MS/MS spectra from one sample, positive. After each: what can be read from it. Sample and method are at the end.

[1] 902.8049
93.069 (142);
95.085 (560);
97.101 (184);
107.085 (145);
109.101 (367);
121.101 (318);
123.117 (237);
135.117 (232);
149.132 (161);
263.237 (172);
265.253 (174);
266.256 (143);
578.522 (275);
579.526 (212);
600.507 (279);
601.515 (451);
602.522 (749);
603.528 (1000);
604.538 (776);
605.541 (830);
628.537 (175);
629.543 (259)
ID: Ion formula C57H106NO6+; adduct and structure open. The selected precursor is its M+2 isotope peak. RT = 27.7 min

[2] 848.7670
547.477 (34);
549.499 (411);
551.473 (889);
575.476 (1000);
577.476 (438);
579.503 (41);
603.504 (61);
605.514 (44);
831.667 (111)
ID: Tentative composition C53H102NO6+. Much of the strong signal is not assigned to this ion. RT = 27.7 min

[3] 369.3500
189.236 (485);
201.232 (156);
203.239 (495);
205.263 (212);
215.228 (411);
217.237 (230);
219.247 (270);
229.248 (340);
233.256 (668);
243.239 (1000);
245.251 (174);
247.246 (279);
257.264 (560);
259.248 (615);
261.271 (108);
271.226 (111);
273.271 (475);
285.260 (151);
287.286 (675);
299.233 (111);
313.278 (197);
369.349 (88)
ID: Ion formula C27H45+; adduct and structure open. This scan alone may not settle the call. Much of the strong signal is not assigned to this ion. RT = 27.7 min

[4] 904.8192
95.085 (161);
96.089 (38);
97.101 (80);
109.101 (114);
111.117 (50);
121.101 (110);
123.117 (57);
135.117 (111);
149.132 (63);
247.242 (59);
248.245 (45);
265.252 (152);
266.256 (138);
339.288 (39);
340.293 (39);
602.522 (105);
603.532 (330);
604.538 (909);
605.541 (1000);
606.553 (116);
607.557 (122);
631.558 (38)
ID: Tentative composition C57H108NO6+. The selected precursor is its M+2 isotope peak. RT = 28.0 min

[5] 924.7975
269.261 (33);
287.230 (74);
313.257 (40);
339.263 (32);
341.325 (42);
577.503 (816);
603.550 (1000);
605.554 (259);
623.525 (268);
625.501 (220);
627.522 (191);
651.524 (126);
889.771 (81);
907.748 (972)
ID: Tentative composition C59H106NO6+. This scan alone may not settle the call. (p = 0.87). RT = 27.6 min.
Fragment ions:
m/z 577.503 C36H67NO4+•
m/z 603.550 C43H71O+
m/z 623.525 C38H71O6+
m/z 627.522 C40H69NO4+•

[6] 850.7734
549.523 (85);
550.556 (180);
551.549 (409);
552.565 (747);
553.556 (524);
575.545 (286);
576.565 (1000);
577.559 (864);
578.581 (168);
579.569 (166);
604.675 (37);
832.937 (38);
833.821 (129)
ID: Tentative composition C53H102NO6+. The selected precursor is its M+2 isotope peak. RT = 27.6 min

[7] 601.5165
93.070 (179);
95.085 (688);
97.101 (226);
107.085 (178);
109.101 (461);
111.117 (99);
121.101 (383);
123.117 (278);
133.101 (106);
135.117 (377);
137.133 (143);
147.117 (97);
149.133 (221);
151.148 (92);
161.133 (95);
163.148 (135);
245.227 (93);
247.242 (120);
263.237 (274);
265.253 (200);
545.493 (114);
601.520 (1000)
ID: Tentative composition C39H69O4+. (p = 0.85). RT = 27.6 min.
Fragment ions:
m/z 93.070 C7H9+
m/z 95.085 C7H11+
m/z 97.101 C7H13+
m/z 107.085 C8H11+
m/z 109.101 C8H13+
m/z 111.117 C8H15+
m/z 121.101 C9H13+
m/z 123.117 C9H15+
m/z 133.101 C10H13+
m/z 135.117 C10H15+
m/z 137.133 C10H17+
m/z 147.117 C11H15+
m/z 149.133 C11H17+
m/z 151.148 C11H19+
m/z 161.133 C12H17+
m/z 163.148 C12H19+
m/z 245.227 C18H29+
m/z 247.242 C18H31+
m/z 263.237 C18H31O+
m/z 265.253 C18H33O+
m/z 545.493 C36H65O3+ (loss of C3H4O)
m/z 601.520 precursor

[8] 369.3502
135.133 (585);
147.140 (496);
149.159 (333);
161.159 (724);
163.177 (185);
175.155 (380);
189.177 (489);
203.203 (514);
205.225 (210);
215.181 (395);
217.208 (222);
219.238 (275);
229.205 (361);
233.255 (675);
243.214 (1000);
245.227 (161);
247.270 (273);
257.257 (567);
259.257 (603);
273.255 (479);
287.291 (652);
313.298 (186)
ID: Ion formula C27H45+; adduct and structure open. This scan alone may not settle the call. Much of the strong signal is not assigned to this ion. RT = 27.5 min

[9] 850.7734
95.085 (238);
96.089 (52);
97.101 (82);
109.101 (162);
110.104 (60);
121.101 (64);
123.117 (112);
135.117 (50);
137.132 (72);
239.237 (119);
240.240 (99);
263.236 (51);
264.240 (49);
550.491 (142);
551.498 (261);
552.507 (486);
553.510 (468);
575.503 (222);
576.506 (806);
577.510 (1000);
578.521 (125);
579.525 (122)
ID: Ion formula C53H102NO6+; adduct and structure open. The selected precursor is its M+2 isotope peak. RT = 27.6 min

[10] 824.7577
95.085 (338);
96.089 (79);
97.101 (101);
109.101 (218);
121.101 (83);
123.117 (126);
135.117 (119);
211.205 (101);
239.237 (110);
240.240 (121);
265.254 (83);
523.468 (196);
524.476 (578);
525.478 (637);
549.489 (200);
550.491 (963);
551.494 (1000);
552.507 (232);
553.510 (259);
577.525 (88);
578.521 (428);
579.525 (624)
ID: Tentative composition C51H100NO6+. The selected precursor is its M+2 isotope peak. RT = 27.5 min

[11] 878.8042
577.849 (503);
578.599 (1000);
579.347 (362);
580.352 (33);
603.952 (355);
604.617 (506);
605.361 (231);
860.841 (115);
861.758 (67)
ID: Tentative composition C55H106NO6+. The selected precursor is its M+2 isotope peak. RT = 27.9 min

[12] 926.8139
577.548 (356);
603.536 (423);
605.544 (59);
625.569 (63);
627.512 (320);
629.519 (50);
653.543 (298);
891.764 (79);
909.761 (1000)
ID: Ion formula C59H108NO6+; adduct and structure open. Much of the strong signal is not assigned to this ion. RT = 27.8 min

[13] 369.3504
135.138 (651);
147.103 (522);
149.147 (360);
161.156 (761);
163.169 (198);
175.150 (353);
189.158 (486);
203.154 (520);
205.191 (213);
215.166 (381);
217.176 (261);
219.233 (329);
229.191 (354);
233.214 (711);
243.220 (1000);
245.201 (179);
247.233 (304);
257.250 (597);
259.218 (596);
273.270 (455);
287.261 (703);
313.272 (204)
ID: Tentative composition C27H45+. This scan alone may not settle the call. Much of the strong signal is not assigned to this ion. RT = 27.8 min

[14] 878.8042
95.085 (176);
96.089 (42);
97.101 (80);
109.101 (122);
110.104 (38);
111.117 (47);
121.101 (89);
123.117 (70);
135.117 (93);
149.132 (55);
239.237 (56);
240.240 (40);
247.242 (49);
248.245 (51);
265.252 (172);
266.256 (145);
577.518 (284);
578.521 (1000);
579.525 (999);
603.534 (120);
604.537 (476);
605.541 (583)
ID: Ion formula C55H106NO6+; adduct and structure open. The selected precursor is its M+2 isotope peak. RT = 27.9 min

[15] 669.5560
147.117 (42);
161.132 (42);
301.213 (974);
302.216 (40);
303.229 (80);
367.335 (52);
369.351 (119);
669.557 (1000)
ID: Tentatively the lipid CE 18:3 (C45H74O2, [M+Na]+). (p = 0.55). RT = 27.9 min.
Fragment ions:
m/z 147.117 C11H15+
m/z 161.132 C12H17+
m/z 301.213 C18H30NaO2+
m/z 303.229 C18H32NaO2+
m/z 367.335 C27H43+
m/z 369.351 C27H45+
m/z 669.557 precursor

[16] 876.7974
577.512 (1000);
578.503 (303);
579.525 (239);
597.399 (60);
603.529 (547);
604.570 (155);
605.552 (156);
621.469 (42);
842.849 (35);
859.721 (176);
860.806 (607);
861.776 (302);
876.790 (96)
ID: Ion formula C55H106NO6+; adduct and structure open. RT = 27.9 min

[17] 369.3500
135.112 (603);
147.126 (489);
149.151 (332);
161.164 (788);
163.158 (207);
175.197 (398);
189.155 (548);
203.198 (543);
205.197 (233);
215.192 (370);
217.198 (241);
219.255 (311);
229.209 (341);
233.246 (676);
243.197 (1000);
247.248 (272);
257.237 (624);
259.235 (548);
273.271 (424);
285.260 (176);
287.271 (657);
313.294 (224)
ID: Tentative composition C27H45+. This scan alone may not settle the call. Much of the strong signal is not assigned to this ion. RT = 28.0 min

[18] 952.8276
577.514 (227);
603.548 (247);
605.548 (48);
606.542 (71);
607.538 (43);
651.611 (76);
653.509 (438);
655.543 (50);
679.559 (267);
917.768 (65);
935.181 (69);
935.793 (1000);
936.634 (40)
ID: Tentative composition C61H110NO6+. This scan alone may not settle the call. RT = 27.8 min

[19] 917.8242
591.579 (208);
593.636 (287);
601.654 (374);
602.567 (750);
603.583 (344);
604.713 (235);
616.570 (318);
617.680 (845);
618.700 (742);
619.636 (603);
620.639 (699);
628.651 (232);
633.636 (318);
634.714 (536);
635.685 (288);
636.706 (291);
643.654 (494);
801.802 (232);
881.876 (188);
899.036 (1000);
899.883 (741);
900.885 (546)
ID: Tentative composition C57H109N2O6+. This scan alone may not settle the call. RT = 28.0 min

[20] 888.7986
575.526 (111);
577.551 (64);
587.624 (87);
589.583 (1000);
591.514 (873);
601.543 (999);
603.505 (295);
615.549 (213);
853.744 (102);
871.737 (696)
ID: Tentative composition C56H106NO6+. RT = 27.8 min

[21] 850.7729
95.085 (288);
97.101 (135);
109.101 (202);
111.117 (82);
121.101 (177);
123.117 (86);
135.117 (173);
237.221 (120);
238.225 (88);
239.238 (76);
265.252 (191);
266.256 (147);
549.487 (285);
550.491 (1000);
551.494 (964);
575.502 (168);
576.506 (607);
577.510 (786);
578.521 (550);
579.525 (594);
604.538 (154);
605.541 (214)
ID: Ion formula C53H102NO6+; adduct and structure open. The selected precursor is its M+2 isotope peak. RT = 27.5 min

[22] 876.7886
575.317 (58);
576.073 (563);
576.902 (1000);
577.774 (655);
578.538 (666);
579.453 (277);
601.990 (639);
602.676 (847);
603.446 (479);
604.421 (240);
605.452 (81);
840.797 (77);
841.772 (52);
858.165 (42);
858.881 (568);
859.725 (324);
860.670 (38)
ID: Tentative composition C55H104NO6+. The selected precursor is its M+2 isotope peak. RT = 27.5 min

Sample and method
Source: Homo sapiens
Run details: material: plasma; method: LC-MS positive mode, Orbitrap Velos, CSH column; extract: modified Folch chloroform/methanol
Title: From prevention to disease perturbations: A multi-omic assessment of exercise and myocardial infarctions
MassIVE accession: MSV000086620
